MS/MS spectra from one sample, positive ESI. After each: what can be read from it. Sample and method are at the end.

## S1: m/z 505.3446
strong (>30%): 153.1286 [C10H17O+] 171.1388 [C10H19O2+]
medium (5-30%): 83.0854 [C6H11+] 95.0840 [C7H11+] 109.1003 [C8H13+] 111.0812 [C7H11O+] 111.1193 135.1185 [C10H15+] 154.1318 172.1431
weak (<5%): 69.0722 71.0460 85.0292 92.9642 97.0644 [C6H9O+] 99.0843 106.0746 107.0945 112.1189 115.0808 184.1365 197.0794 225.0385 264.1021 305.9336 314.2054 459.2345 460.2732
Interpretation: [M+H]+ of C26H48O9; probably Rha-C10-C10, CCCCCCCC(CC(=O)O)OC(=O)CC(CCCCCCC)OC1OC(C)C(O)C(O)C1O or a near isomer. Likely class: Fatty Acyls. Confidence 0.77. Eluted at 4.9 min.
Ranked candidates for C26H48O9 [M+H]+: Rha-C10-C10, CCCCCCCC(CC(=O)O)OC(=O)CC(CCCCCCC)OC1OC(C)C(O)C(O)C1O 0.77 | not listed 0.23

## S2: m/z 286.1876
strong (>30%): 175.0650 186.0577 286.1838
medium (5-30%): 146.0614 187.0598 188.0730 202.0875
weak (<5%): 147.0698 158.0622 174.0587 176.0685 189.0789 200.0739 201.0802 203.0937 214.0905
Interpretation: Reads as calcium adduct ion (CaC15H29NNa+). Confidence 0.79. Eluted at 4.9 min.

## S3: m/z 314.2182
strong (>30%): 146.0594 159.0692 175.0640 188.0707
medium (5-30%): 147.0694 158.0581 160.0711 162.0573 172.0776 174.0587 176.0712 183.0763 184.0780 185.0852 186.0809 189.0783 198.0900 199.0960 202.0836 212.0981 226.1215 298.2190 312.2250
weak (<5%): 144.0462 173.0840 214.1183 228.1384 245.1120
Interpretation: Reads as magnesium adduct ion (MgC16H31N2ONa+). Confidence 0.61. Eluted at 5.0 min.

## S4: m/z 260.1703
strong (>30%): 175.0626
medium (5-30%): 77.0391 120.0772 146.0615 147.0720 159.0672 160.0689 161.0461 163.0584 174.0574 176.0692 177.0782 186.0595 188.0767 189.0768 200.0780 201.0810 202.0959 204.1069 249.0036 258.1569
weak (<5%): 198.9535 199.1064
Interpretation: Reads as calcium adduct ion (CaC15H26N+). A better scan would help confirm this. Confidence 0.71. Eluted at 5.1 min.

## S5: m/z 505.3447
strong (>30%): 153.1282 [C10H17O+]
medium (5-30%): 85.0292 [C4H5O2+] 135.1167 [C10H15+] 154.1348 171.1383 [C10H19O2+] 172.1513 189.1521
weak (<5%): 83.0542 93.0687 [C7H9+] 95.0902 97.0707 107.0849 [C8H11+] 108.0928 111.1234 136.1207 173.1518 175.1920 263.1188 290.2636 318.1266
Interpretation: [M+H]+ of C26H48O9; probably Rha-C10-C10, CCCCCCCC(CC(=O)O)OC(=O)CC(CCCCCCC)OC1OC(C)C(O)C(O)C1O or a near isomer. Likely class: Fatty Acyls. Confidence 0.78. Eluted at 4.9 min.
Ranked candidates for C26H48O9 [M+H]+: Rha-C10-C10, CCCCCCCC(CC(=O)O)OC(=O)CC(CCCCCCC)OC1OC(C)C(O)C(O)C1O 0.78 | not listed 0.22

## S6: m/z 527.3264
strong (>30%): 211.1340 [C12H19O3+] 357.1912 381.2597 [C20H38NaO5+ (C6H10O4 lost)] 527.3189
medium (5-30%): 169.0462 [C6H10NaO4+] 212.1391 258.1591 281.1174 315.1552 358.1999 382.2551
weak (<5%): 161.1597 173.0894 185.0806 189.0032 [C6H5O7+] 213.1426 229.1427 230.2411 242.1580 252.1622 268.1574 301.2248 308.1451 321.1924 [C15H29O7+] 359.1999 383.2720 524.5590 525.3115
Interpretation: [M+Na]+ of C26H48O9; probably Rha-C10-C10, CCCCCCCC(CC(=O)O)OC(=O)CC(CCCCCCC)OC1OC(C)C(O)C(O)C1O or a near isomer. Likely class: Fatty Acyls. Confidence 0.78. Eluted at 5.0 min.
Ranked candidates for C26H48O9 [M+Na]+: Rha-C10-C10, CCCCCCCC(CC(=O)O)OC(=O)CC(CCCCCCC)OC1OC(C)C(O)C(O)C1O 0.78 | not listed 0.22

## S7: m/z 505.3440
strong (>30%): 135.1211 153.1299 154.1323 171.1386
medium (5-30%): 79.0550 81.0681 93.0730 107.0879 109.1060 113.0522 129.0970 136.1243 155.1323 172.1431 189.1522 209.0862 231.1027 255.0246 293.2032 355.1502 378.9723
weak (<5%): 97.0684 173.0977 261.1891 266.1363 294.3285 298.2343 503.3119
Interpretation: Best ion formula, uncertain: C26H49O9+. A better scan would help confirm this. Much of the strong signal is not assigned to this ion. Eluted at 4.9 min.

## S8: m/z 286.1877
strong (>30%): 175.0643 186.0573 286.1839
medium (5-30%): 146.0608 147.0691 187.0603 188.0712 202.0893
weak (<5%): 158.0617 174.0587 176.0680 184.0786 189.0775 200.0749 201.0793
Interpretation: Reads as calcium adduct ion (CaC15H29NNa+). Confidence 0.79. Eluted at 4.9 min.

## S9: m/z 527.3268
strong (>30%): 211.1305 357.1924 381.2627
medium (5-30%): 169.0485 184.1362 187.0617 [C8H11O5+] 287.1334 [C10H23O9+] 329.1569 358.1950 382.2671 423.2647 428.0515
weak (<5%): 184.0238 212.1432 217.1436 [C11H21O4+] 245.1164 252.1618 258.1484 260.1595 270.1856 288.1929 298.2338 302.2208 305.1309 316.2305 391.1537 419.1832 525.3041
Interpretation: [M+Na]+ of C26H48O9; probably Rha-C10-C10, CCCCCCCC(CC(=O)O)OC(=O)CC(CCCCCCC)OC1OC(C)C(O)C(O)C1O or a near isomer. Likely class: Fatty Acyls. Confidence 0.78. Eluted at 5.0 min.
Ranked candidates for C26H48O9 [M+Na]+: Rha-C10-C10, CCCCCCCC(CC(=O)O)OC(=O)CC(CCCCCCC)OC1OC(C)C(O)C(O)C1O 0.78 | not listed 0.22

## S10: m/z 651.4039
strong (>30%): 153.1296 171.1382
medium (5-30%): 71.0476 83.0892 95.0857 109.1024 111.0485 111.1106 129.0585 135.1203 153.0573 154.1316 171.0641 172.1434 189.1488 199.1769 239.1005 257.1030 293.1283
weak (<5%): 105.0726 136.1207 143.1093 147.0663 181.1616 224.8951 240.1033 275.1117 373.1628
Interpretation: Likely formula C32H58O13 ([M+H]+, ion C32H59O13+). Much of the strong signal is not assigned to this ion. Eluted at 5.0 min.

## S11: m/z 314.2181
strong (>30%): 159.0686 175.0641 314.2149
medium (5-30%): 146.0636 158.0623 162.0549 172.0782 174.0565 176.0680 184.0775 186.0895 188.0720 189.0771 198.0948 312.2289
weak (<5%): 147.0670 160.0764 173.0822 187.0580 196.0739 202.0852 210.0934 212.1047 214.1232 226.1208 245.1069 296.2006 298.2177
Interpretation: Reads as calcium adduct ion (CaC17H33NNa+). Confidence 0.66. Eluted at 4.9 min.

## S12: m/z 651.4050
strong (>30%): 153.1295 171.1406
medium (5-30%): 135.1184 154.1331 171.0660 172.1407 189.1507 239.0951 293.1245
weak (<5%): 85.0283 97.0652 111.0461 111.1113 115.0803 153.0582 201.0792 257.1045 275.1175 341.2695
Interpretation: Composition C32H59O13+; not identified further. Much of the strong signal is not assigned to this ion. Eluted at 4.9 min.

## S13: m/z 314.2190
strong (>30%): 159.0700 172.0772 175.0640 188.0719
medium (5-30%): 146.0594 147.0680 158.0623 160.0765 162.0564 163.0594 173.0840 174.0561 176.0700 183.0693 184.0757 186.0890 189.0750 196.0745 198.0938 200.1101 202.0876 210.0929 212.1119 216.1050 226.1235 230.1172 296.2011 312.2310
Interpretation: Reads as calcium adduct ion (CaC17H33NNa+). Confidence 0.66. Eluted at 4.9 min.

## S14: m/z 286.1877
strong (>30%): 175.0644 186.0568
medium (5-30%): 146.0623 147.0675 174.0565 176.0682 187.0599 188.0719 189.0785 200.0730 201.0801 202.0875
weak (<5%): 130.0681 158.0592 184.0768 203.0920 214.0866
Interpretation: Reads as calcium adduct ion (CaC15H29NNa+). Confidence 0.79. Eluted at 5.0 min.

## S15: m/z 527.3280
strong (>30%): 211.1322 357.1905 381.2604 [C20H38NaO5+ (C6H10O4 lost)] 382.2666
medium (5-30%): 135.1182 [C10H15+] 187.0586 198.0911 202.0036 229.1367 263.1180 286.1725 300.2289 317.2282 358.1888 465.2489
weak (<5%): 153.1339 245.1060 254.1490 281.1378 284.1704 287.1869 [C15H27O5+] 297.1665 312.1176 313.0867 [C12H18NaO8+] 315.1541 331.1483 420.8153 525.2950
Interpretation: [M+Na]+ of C26H48O9; probably Rha-C10-C10, CCCCCCCC(CC(=O)O)OC(=O)CC(CCCCCCC)OC1OC(C)C(O)C(O)C1O or a near isomer. Confidence 0.78. Eluted at 5.0 min.
Ranked candidates for C26H48O9 [M+Na]+: Rha-C10-C10, CCCCCCCC(CC(=O)O)OC(=O)CC(CCCCCCC)OC1OC(C)C(O)C(O)C1O 0.78 | not listed 0.22

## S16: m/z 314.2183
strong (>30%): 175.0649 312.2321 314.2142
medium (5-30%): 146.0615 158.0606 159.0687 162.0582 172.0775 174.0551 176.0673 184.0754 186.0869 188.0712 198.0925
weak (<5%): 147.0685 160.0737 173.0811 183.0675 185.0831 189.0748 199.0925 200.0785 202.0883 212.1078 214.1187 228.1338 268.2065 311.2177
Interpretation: Reads as magnesium adduct ion (MgC16H31N2ONa+). Confidence 0.61. Eluted at 5.1 min.

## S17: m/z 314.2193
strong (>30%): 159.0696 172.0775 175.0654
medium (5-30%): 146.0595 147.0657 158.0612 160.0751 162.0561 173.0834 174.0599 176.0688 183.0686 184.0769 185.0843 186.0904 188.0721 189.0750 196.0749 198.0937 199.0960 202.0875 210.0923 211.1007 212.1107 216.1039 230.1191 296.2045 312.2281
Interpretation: Reads as calcium adduct ion (CaC17H33NNa+). Confidence 0.66. Eluted at 4.8 min.

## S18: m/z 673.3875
strong (>30%): 315.1075 381.2633 503.2492 673.3808
medium (5-30%): 97.0645 [C6H9O+] 163.1564 187.0542 211.1313 263.0388 263.1293 [C15H19O4+] 286.1843 293.1542 316.1065 333.1176 357.1952 358.2079 382.2710 383.2685 504.2579 527.3220 528.3365 529.3220
weak (<5%): 129.0609 183.1001 235.1903 [C12H27O4+] 334.1023 353.2429 530.3050
Interpretation: [M+Na]+ of C32H58O13; a weak lead is Rha-Rha-C10-C10, CCCCCCCC(CC(=O)O)OC(=O)CC(CCCCCCC)OC1OC(C)C(O)C(O)C1OC1OC(C)C(O)C(O)C1O or something close to it. Likely class: Fatty Acyls. Confidence 0.63. Eluted at 5.0 min.
Ranked candidates for C32H58O13 [M+Na]+: Rha-Rha-C10-C10, CCCCCCCC(CC(=O)O)OC(=O)CC(CCCCCCC)OC1OC(C)C(O)C(O)C1OC1OC(C)C(O)C(O)C1O 0.63 | CCCCCCCC(CC(=O)O)OC(=O)CC(CCCCCCC)OC1OC(C)C(O)C(OC2OC(C)C(O)C(O)C2O)C1O 0.06 | CCCCCCCC(CC(=O)O)OC(=O)CC(CCCCCCC)OC1(OC2OC(C)C(O)C(O)C2O)COC(C)C(O)C1O 0.05 | CCCCCC(C)C(CC(=O)O)OC(=O)CC(OC1OC(C)C(O)C(O)C1OC1OC(C)C(O)C(O)C1O)C(C)CCCCC 0.04 | not listed 0.22

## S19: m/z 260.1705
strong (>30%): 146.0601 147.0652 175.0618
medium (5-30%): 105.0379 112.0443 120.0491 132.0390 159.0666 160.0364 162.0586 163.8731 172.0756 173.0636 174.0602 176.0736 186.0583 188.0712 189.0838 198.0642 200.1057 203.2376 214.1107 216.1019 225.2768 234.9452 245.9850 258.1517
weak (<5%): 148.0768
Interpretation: Reads as calcium adduct ion (CaC15H26N+). A better scan would help confirm this. Confidence 0.68. Eluted at 5.0 min.

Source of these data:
Source: Pseudomonas aeruginosa
Mass spectrometer: microTOF LC
Strain: PA14
Genotype: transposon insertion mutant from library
Extract: ethyl acetate/methanol
Title: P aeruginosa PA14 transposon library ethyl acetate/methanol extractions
Keywords: proteomics
Repository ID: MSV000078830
